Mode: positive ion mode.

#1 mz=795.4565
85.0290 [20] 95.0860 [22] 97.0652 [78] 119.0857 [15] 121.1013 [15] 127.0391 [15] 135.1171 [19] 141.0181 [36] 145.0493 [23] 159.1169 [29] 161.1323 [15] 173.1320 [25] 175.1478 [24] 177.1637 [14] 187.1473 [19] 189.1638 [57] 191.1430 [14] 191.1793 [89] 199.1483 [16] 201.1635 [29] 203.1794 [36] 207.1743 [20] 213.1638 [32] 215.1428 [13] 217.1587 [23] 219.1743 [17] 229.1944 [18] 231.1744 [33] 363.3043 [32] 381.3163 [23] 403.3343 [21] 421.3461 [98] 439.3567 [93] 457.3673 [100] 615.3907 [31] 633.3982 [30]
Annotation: Tentatively CC1(C)CC(=O)C2(C)CCC3(C)C(=CCC4C5(C)CCC(OC6OC(C(=O)O)C(O)C(O)C6OC6OC(CO)C(O)C(O)C6O)C(C)(CO)C5CCC43C)C2C1 or a related isomer (C42H66O14, [M+H]+). This scan alone may not settle the call. Eluted at 322 s.

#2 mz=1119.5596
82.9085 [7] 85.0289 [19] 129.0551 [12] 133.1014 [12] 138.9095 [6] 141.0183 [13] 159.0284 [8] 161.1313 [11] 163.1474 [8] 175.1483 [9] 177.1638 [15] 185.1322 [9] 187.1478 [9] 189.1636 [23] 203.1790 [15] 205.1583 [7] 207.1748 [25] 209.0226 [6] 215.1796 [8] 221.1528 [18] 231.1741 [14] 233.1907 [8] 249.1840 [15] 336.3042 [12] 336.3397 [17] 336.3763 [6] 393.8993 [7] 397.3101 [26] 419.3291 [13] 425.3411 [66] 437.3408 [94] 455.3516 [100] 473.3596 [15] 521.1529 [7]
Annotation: Tentatively Lablaboside B, CC1OC(OC2C(OC3C(OC4CCC5(C)C(CCC6(C)C5CC=C5C7CC(C)(C)CCC7(C(=O)OC7OC(CO)C(O)C(O)C7O)CCC56C)C4(C)CO)OC(C(=O)O)C(O)C3O)OC(CO)C(O)C2O)C(O)C(O)C1O or a related isomer (C54H86O24, [M+H]+). Likely class: Prenol lipids. Eluted at 324 s.

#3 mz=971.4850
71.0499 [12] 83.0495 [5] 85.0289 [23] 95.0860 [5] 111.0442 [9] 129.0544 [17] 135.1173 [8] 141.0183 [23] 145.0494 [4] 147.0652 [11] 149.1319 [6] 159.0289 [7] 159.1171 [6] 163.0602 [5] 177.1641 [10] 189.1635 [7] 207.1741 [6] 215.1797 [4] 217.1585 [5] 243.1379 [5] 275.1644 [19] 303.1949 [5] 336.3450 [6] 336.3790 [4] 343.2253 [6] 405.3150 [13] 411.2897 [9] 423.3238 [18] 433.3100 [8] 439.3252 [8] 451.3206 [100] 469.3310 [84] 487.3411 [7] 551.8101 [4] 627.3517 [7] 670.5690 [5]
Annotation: Fragments: 469.3310 C30H45O4+, 451.3206 C30H43O3+, 85.0289 C4H5O2+. Tentatively CC1OC(OC2C(OC3C(OC4CCC5(C)C(CCC6(C)C5CC=C5C7CC(C)(C(=O)O)CC(=O)C7(C)CCC56C)C4(C)CO)OC(C(=O)O)C(O)C3O)OC(CO)C(O)C2O)C(O)C(O)C1O or a related isomer (C48H74O20, [M+H]+). Eluted at 330 s.

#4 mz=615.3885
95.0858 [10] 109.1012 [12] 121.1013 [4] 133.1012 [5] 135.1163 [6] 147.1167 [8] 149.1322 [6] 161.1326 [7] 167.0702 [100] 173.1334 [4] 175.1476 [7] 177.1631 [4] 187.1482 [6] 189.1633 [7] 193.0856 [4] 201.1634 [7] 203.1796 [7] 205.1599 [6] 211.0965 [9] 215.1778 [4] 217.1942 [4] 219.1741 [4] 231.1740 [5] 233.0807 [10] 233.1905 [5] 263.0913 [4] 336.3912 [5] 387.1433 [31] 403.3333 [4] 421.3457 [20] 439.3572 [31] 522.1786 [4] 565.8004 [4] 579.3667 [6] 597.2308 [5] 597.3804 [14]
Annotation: Precursor loses H2O to 597.3804, C6H8O6 to 439.3572. Tentative composition C36H55O8+. Eluted at 336 s.

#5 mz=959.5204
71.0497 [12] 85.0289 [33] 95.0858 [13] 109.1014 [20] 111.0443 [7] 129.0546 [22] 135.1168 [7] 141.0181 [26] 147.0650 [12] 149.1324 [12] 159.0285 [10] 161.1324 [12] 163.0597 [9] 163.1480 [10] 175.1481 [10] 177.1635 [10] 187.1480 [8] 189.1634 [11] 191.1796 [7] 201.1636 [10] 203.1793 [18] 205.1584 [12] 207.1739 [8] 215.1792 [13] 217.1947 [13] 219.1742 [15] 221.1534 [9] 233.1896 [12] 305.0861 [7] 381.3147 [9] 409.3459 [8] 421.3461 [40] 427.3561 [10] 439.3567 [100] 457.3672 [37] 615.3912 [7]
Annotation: Fragment formulas: 457.3672 C30H49O3+, 439.3567 C30H47O2+, 421.3461 C30H45O+, 85.0289 C4H5O2+. Tentatively soyasaponin A3, CC1OC(OC2C(OC3C(OC4CCC5(C)C(CCC6(C)C5CC=C5C7CC(C)(C)C(O)C(O)C7(C)CCC56C)C4(C)CO)OC(C(=O)O)C(O)C3O)OC(CO)C(O)C2O)C(O)C(O)C1O or a related isomer (C48H78O19, [M+H]+). Eluted at 336 s.
Candidates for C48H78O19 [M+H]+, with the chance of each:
  CC1OC(OC2C(OC3C(OC4CCC5(C)C(CCC6(C)C5CC=C5C7CC(C)(CO)CC(O)C7(C)CCC56C)C4(C)CO)OC(C(=O)O)C(O)C3O)OC(CO)C(O)C2O)C(O)C(O)C1O: 0.20
  soyasaponin A3, CC1OC(OC2C(OC3C(OC4CCC5(C)C(CCC6(C)C5CC=C5C7CC(C)(C)C(O)C(O)C7(C)CCC56C)C4(C)CO)OC(C(=O)O)C(O)C3O)OC(CO)C(O)C2O)C(O)C(O)C1O: 0.10
  none of these: 0.70

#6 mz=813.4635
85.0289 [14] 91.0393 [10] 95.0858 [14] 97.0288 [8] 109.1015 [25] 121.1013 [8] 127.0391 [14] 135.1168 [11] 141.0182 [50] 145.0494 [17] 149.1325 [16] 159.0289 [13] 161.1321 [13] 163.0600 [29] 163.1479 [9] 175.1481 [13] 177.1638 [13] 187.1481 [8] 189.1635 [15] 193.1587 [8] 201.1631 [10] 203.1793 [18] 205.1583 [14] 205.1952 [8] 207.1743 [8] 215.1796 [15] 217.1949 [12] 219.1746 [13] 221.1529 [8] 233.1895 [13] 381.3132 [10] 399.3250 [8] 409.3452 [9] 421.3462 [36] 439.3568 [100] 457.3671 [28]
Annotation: Tentatively Kudzusaponin SA1, CC1(C)CC2C3=CCC4C5(C)CCC(OC6OC(C(=O)O)C(O)C(O)C6OC6OC(CO)C(O)C(O)C6O)C(C)(CO)C5CCC4(C)C3(C)CCC2(C)C(O)C1O or a related isomer (C42H68O15, [M+H]+). Eluted at 341 s.
Candidates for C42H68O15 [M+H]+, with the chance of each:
  Kudzusaponin SA1, CC1(C)CC2C3=CCC4C5(C)CCC(OC6OC(C(=O)O)C(O)C(O)C6OC6OC(CO)C(O)C(O)C6O)C(C)(CO)C5CCC4(C)C3(C)CCC2(C)C(O)C1O: 0.16
  none of these: 0.84

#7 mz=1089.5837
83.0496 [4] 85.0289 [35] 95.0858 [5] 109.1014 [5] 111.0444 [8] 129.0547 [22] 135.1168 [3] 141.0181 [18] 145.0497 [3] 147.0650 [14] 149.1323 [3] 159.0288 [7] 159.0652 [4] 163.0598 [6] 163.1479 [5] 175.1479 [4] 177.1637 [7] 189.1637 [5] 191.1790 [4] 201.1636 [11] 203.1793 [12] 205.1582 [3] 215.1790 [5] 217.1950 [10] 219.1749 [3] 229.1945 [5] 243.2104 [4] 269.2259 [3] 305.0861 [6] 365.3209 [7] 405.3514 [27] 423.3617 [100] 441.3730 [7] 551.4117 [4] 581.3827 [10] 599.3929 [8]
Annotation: Tentatively CC1OC(OC2C(OC3C(OC4CCC5(C)C(CCC6(C)C5CC=C5C7CC(C)(C)CC(OC8OC(C)C(O)C(O)C8O)C7(C)CCC56C)C4(C)CO)OC(C(=O)O)C(O)C3O)OC(CO)C(O)C2O)C(O)C(O)C1O or a related isomer (C54H88O22, [M+H]+). Eluted at 342 s.

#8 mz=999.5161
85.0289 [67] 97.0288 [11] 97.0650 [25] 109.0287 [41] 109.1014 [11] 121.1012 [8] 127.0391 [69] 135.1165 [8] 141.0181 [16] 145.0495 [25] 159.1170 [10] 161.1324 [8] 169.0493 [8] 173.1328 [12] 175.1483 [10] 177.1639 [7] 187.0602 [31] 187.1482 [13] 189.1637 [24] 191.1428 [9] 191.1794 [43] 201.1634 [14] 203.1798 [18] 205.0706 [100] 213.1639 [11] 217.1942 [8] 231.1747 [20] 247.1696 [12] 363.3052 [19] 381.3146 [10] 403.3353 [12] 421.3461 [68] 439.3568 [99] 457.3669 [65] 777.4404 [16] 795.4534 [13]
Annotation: Fragment formulas: 439.3568 C30H47O2+, 421.3461 C30H45O+, 205.0706 C8H13O6+, 127.0391 C6H7O3+. C50H79O20+; most likely C50H78O20 as [M+H]+. No structure assigned. Eluted at 346 s.

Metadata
Source: Psorothamnus spinosus
Mass spectrometer: Orbitrap Fusion
Study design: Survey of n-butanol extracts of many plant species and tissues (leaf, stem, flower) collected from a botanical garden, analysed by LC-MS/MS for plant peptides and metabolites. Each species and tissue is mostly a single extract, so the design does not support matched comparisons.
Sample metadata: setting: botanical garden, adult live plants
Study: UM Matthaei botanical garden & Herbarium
Tags: Plant peptides
